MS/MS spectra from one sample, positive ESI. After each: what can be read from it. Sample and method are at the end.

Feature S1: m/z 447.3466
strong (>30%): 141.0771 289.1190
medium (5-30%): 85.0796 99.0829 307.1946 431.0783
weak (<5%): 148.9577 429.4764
Best ion formula, uncertain: C28H47O4+. Much of the strong signal is not assigned to this ion. RT 5233 s.

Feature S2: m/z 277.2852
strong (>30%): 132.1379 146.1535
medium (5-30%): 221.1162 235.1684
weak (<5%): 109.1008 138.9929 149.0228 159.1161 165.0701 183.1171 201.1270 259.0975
By mass alone: 146.1535 C8H20NO+, 132.1379 C7H18NO+. RT 5222 s.

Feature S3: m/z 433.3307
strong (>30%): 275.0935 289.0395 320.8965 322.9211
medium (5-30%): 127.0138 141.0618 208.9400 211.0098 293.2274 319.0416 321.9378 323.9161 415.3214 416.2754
Best ion formula, uncertain: C27H45O4+. Much of the strong signal is not assigned to this ion. RT 5228 s.

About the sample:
Organism: Homo sapiens
Acquired on: LTQ Orbitrap Velos
Preparation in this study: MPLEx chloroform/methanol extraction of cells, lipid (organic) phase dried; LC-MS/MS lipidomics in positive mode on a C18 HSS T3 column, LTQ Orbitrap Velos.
This injection: treatment: mock infection (control); time: 12 h; method: lipidomics LC-MS/MS, HSST3 column, positive mode; material: primary lung fibroblasts
Dataset: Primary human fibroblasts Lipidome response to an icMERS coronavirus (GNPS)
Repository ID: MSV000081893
